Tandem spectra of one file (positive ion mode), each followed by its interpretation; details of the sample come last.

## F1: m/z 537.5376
strong (>30%): 282.280 [C18H36NO+]
medium (5-30%): 281.296 [C18H37N2+] 283.283 299.308 [C18H39N2O+] 300.312
Assignment: [M+H]+ of C34H68N2O2; a weak lead is N-[2-(hexadecanoylamino)ethyl]hexadecanamide, CCCCCCCCCCCCCCCC(=O)NCCNC(=O)CCCCCCCCCCCCCCC or something close to it. Likely class: Fatty Acyls. It comes off at 11.8 min.
Ranked candidates for C34H68N2O2 [M+H]+: N-[2-(hexadecanoylamino)ethyl]hexadecanamide, CCCCCCCCCCCCCCCC(=O)NCCNC(=O)CCCCCCCCCCCCCCC, p=68% | none of these, p=32%

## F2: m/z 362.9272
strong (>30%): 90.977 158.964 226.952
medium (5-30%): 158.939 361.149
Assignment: Likely salt cluster ion: C2H9O10SNa6+. It comes off at 12.1 min.

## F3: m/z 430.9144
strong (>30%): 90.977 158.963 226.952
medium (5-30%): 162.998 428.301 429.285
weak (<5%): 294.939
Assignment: Likely salt cluster ion: C6H6O12Na7+. It comes off at 12.1 min.

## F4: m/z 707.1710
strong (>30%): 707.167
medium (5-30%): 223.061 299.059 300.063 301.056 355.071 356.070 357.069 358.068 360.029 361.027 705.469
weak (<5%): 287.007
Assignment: Likely siloxane background ion. A better scan would help confirm this. It comes off at 9.8 min.

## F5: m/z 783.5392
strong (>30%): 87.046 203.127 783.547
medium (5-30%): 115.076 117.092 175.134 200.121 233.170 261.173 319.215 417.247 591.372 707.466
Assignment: No confident formula. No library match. It comes off at 10.3 min.

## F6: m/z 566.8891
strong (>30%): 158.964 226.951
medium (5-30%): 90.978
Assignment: Likely inorganic or metal-containing ion. It comes off at 12.3 min.

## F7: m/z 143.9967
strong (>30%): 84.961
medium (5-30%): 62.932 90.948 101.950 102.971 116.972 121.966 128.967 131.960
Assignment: Likely inorganic or metal-containing ion. It comes off at 12.3 min.

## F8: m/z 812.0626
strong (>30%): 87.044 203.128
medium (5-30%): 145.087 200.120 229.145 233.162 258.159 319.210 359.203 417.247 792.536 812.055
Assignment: No confident formula. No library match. It comes off at 10.4 min.

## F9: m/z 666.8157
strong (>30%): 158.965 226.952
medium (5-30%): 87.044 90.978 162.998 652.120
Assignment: Likely inorganic or metal-containing ion. It comes off at 11.6 min.

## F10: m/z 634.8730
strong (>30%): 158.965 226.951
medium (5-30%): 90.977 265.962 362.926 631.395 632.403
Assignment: Likely inorganic or metal-containing ion. It comes off at 11.3 min.

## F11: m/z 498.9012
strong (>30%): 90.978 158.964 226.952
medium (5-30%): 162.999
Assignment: Likely salt cluster ion: C7H3O10F6Na6+. It comes off at 11.4 min.

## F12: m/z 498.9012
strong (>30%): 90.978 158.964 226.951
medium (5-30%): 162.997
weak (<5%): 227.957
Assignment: Likely salt cluster ion: C7H3O10F6Na6+. It comes off at 12.0 min.

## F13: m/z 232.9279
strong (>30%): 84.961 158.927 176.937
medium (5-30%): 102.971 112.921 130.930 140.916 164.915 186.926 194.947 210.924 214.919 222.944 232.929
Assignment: Likely inorganic or metal-containing ion. It comes off at 12.4 min.

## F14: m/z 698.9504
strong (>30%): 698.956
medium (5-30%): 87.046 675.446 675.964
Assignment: Likely siloxane background ion. A better scan would help confirm this. It comes off at 9.8 min.

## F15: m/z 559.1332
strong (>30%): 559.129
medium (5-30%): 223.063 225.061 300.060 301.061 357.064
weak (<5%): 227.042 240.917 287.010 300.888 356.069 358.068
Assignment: Likely siloxane background ion. A better scan would help confirm this. It comes off at 8.8 min.

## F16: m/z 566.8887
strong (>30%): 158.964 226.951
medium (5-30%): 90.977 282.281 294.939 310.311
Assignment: Likely inorganic or metal-containing ion. It comes off at 11.6 min.

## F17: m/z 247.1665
strong (>30%): 124.087 [C6H10N3+]
medium (5-30%): 107.061 [C6H7N2+] 125.093 148.088 [C8H10N3+ loss of C4H9N3] 165.115
weak (<5%): 83.063
Assignment: Tentative composition C12H19N6+. It comes off at 12.3 min.

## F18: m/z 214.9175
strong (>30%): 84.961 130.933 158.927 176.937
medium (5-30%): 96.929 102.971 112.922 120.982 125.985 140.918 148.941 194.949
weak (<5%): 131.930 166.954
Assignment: Likely inorganic or metal-containing ion. It comes off at 12.4 min.

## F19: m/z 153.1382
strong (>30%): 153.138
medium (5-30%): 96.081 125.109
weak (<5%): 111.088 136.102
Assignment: Composition C9H17N2+; not identified further. A better scan would help confirm this. It comes off at 11.6 min.

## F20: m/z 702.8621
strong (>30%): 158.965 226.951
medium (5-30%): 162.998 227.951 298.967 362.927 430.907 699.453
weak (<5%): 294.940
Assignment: Likely salt cluster ion: C7H14O21P2Na9+. A better scan would help confirm this. It comes off at 11.7 min.

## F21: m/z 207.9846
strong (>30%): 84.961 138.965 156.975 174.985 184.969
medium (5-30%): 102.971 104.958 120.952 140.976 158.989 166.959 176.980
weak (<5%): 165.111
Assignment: Likely inorganic or metal-containing ion. It comes off at 12.6 min.

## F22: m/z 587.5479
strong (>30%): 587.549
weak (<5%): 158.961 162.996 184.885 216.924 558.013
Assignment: Likely inorganic or metal-containing ion. It comes off at 10.7 min.

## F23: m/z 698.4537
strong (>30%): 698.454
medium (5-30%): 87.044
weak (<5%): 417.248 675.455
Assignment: Likely siloxane background ion. A better scan would help confirm this. It comes off at 9.7 min.

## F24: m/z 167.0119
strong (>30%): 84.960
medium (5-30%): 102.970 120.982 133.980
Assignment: Likely inorganic or metal-containing ion. It comes off at 7.4 min.

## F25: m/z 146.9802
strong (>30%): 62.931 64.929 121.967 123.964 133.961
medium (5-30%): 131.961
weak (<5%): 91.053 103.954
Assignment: Likely inorganic or metal-containing ion. It comes off at 12.2 min.

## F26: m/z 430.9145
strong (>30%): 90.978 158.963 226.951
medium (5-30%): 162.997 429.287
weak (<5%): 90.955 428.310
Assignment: Likely salt cluster ion: C6H6O12Na7+. It comes off at 11.5 min.

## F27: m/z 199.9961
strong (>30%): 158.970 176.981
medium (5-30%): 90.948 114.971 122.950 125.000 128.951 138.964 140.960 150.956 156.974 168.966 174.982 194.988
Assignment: Likely inorganic or metal-containing ion. It comes off at 12.5 min.

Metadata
Mass spectrometer: maXis
Study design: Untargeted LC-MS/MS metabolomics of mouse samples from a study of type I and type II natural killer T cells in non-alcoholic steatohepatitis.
Run type: blank
Method: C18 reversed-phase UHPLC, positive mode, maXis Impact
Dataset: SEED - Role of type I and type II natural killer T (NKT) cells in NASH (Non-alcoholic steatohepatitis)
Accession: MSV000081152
